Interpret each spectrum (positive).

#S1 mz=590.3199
strong (>30%): 531.246 [C27H41NaO7P+ (loss of C3H9N)] 590.321 [precursor]
medium (5-30%): 573.402
weak (<5%): 104.107 [C5H14NO+] 146.983 [C4H4O4P+] 291.228 447.249
Best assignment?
Likely the lipid LPC 22:6 (C30H50NO7P, [M+Na]+). RT 78 s.

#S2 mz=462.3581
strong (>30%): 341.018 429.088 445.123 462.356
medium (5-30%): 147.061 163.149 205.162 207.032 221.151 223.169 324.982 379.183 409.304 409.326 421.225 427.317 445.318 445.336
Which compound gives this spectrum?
Reads as siloxane background ion. RT 63 s.

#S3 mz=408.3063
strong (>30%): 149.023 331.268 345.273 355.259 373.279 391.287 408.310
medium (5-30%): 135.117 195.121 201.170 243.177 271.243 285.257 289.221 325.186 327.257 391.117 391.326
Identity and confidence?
Small ions: 135.117 C10H15+. No confident formula. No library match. RT 50 s.

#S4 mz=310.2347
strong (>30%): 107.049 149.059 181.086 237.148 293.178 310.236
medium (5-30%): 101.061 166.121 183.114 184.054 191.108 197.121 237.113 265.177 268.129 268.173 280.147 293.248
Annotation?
Losses from the precursor: C2H7N to 265.177. Small ions: 101.061 C5H9O2+. No confident formula. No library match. RT 83 s.

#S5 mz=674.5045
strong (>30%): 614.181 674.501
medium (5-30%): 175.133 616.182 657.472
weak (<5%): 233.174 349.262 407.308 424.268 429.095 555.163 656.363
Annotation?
Ion formula probably C33H72NO12+. RT 50 s.

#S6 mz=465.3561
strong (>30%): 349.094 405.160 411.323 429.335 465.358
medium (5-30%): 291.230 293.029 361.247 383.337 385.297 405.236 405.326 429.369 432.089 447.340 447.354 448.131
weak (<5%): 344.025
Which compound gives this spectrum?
Ion formula probably C28H49O5+. RT 55 s.

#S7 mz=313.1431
strong (>30%): 91.055 [C7H7+] 149.023 [C8H5O3+ (loss of C11H16O)] 313.144 [precursor]
medium (5-30%): 205.086 [C12H13O3+ (loss of C7H8O)]
weak (<5%): 65.041 239.068
Annotation?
[M+H]+ of C19H20O4; probably Benzyl butyl phthalate, CCCCOC(=O)c1ccccc1C(=O)OCc1ccccc1 or a near isomer. Likely class: Benzene and substituted derivatives. RT 62 s.
Candidates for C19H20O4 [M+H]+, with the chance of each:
  Benzyl butyl phthalate, CCCCOC(=O)c1ccccc1C(=O)OCc1ccccc1 (45%)
  not listed (55%)

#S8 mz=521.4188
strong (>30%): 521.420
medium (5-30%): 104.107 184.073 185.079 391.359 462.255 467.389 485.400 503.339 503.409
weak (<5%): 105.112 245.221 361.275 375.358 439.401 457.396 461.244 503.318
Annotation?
Losses from the precursor: H2O to 503.409, 2 H2O to 485.400, 3 H2O to 467.389. Small ions: 104.107 C5H14NO+. No confident formula. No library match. RT 91 s.

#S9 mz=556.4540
strong (>30%): 503.409 [C32H55O4+ (loss of 2 H2O + NH3)] 521.419 [C32H57O5+ (loss of H2O + NH3)] 539.428 [C32H59O6+ (loss of NH3)]
medium (5-30%): 343.262 379.287 391.354 556.452 [precursor]
weak (<5%): 223.165 361.280 375.370 393.370 [C26H49O2+ (loss of C6H13NO4)] 415.282 457.398 467.381 467.400 485.391 498.341
What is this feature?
Ion formula probably C32H62NO6+. RT 89 s.
Candidates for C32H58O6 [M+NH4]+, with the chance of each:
  13,20-dioxodotriacontanedioic acid, O=C(O)CCCCCCCCCCCC(=O)CCCCCCC(=O)CCCCCCCCCCCC(=O)O (34%)
  not listed (66%)

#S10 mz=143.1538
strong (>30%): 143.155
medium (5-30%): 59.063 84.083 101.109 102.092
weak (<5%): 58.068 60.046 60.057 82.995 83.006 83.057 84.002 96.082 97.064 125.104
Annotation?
Ion formula probably C8H19N2+. This spectrum alone may not be enough to confirm it. RT 61 s.

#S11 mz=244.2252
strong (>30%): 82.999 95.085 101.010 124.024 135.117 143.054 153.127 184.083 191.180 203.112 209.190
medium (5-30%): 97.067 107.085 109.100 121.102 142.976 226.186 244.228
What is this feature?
No confident formula. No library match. RT 51 s.

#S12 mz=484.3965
strong (>30%): 403.357 [C27H47O2+ (loss of CH7NO3)] 413.343 [C28H45O2+ (loss of H9NO3)] 431.350 [C28H47O3+ (loss of 2 H2O + NH3)] 449.360 [C28H49O4+ (loss of H2O + NH3)] 467.374 [C28H51O5+ (loss of NH3)]
medium (5-30%): 291.228 371.331 [C26H43O+ (loss of C2H11NO4)] 385.348 [C27H45O+ (loss of CH9NO4)] 387.319 389.343 [C26H45O2+ (loss of C2H9NO3)] 411.271 421.365 [C27H49O3+ (loss of CH5NO2)] 467.309 484.399 [precursor]
weak (<5%): 131.087 161.135 333.265 [C18H37O5+ (loss of C10H17N)] 395.329 [C28H43O+ (loss of H11NO4)]
Best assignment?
Ion formula probably C28H54NO5+. RT 56 s.

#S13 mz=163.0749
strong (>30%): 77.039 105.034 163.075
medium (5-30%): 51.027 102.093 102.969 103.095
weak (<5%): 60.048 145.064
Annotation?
Formula candidates: C10H11O2+ (score 0.94, explains 49%). Assuming C10H11O2+: fragments: 145.064 C10H9O+, 105.034 C7H5O+, 77.039 C6H5+. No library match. RT 54 s.

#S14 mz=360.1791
strong (>30%): 163.075 [C10H11O2+ (loss of C10H15NO3)]
medium (5-30%): 105.034 [C7H5O+] 343.154 [C20H23O5+ (loss of NH3)] 360.180 [precursor]
Identity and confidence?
Tentatively Di(propylene glycol) dibenzoate, CC(COCC(C)OC(=O)c1ccccc1)OC(=O)c1ccccc1 or a related isomer (C20H22O5, [M+NH4]+). RT 57 s.
Candidates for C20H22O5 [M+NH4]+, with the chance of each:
  Di(propylene glycol) dibenzoate, CC(COCC(C)OC(=O)c1ccccc1)OC(=O)c1ccccc1 (40%)
  3-(3-benzoyloxypropoxy)propyl benzoate, O=C(OCCCOCCCOC(=O)c1ccccc1)c1ccccc1 (8%)
  2-(2-benzoyloxypropoxy)propyl benzoate, CC(COC(=O)c1ccccc1)OCC(C)OC(=O)c1ccccc1 (4%)
  2-(1-benzoyloxypropan-2-yloxy)propyl benzoate, CC(COC(=O)c1ccccc1)OC(C)COC(=O)c1ccccc1 (3%)
  not listed (45%)

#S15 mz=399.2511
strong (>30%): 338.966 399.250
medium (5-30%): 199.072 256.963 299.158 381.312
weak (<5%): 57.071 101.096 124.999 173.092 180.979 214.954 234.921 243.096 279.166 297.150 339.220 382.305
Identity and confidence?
Ion formula probably C18H40O7P+. RT 72 s.

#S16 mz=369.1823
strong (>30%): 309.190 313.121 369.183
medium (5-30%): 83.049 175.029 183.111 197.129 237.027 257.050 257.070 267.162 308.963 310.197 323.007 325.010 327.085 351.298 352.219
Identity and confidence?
Ion formula probably C21H25N2O4+. RT 53 s.

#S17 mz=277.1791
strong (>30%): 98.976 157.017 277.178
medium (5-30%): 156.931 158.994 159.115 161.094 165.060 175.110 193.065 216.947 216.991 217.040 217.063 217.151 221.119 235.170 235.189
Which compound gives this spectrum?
Ion formula probably C17H25O3+. This ion alone may not settle the call. RT 52 s.

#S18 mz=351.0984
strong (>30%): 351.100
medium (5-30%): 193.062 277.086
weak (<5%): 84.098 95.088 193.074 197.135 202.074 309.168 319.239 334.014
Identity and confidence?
Ion formula probably C19H20KO4+. This ion alone may not settle the call. RT 62 s.

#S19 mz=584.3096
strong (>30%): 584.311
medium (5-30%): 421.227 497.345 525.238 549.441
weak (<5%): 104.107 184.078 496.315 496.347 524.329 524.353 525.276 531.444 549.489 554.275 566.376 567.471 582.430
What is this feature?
Losses from the precursor: C3H9N to 525.238. Small ions: 104.107 C5H14NO+. No confident formula. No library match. RT 93 s.

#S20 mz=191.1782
strong (>30%): 121.105 133.102 [C10H13+ (loss of C4H10)] 135.116 [C10H15+ (loss of C4H8)] 191.180 [precursor]
medium (5-30%): 67.058 69.072 77.040 [C6H5+ (loss of C8H18)] 79.057 91.059 105.072 107.086 [C8H11+ (loss of C6H12)] 109.105 115.071 119.086 [C9H11+ (loss of C5H12)] 130.893 135.081 149.136
weak (<5%): 93.074
Best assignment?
Ion formula probably C14H23+. This spectrum alone may not be enough to confirm it. RT 48 s.

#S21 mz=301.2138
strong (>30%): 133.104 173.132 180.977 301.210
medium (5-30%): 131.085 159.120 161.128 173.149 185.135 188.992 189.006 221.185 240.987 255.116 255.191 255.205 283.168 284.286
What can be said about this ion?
Small ions: 173.132 C13H17+, 131.085 C10H11+. No confident formula. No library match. RT 89 s.

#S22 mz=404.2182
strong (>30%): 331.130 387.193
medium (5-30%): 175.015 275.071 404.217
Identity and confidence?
Reads as metal adduct ion. RT 49 s.

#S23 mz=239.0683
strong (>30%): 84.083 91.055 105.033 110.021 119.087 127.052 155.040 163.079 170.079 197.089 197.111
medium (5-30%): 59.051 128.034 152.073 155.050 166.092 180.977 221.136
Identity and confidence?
[M+Na]+ of C13H12O3; best candidate, uncertain: 2-(naphthalen-2-yloxy)propanoic acid, CC(Oc1ccc2ccccc2c1)C(=O)O. RT 61 s.

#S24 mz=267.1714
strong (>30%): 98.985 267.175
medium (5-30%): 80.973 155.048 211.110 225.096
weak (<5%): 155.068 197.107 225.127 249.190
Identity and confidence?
Losses from the precursor: C4H8 to 211.110. Formula candidates: C12H28O4P+ (score 0.40, explains 51%). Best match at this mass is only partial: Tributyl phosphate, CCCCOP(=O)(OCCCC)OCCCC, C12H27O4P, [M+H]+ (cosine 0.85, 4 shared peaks). RT 67 s.

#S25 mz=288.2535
strong (>30%): 288.253 [precursor]
medium (5-30%): 70.066 [C4H8N+] 88.076 [C4H10NO+] 95.086 [C7H11+ (loss of C9H23NO3)] 106.086 [C4H12NO2+ (loss of C12H22O)] 135.116 [C10H15+ (loss of C6H19NO3)] 153.126 191.179 [C14H23+ (loss of C2H11NO3)] 227.200 [C14H27O2+ (loss of C2H7NO)] 253.214 270.242 [C16H32NO2+ (loss of H2O)] 271.229 [C16H31O3+ (loss of NH3)]
weak (<5%): 109.099 217.192 229.214 271.135 271.250 271.273
What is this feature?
Tentatively Lauryl diethanolamide, CCCCCCCCCCCC(=O)N(CCO)CCO or a related isomer (C16H33NO3, [M+H]+). Likely class: Fatty Acyls. RT 54 s.
Candidates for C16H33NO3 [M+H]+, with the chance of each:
  Lauryl diethanolamide, CCCCCCCCCCCC(=O)N(CCO)CCO (62%)
  not listed (38%)

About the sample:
Source: Homo sapiens
Run details: material: plasma
Dataset: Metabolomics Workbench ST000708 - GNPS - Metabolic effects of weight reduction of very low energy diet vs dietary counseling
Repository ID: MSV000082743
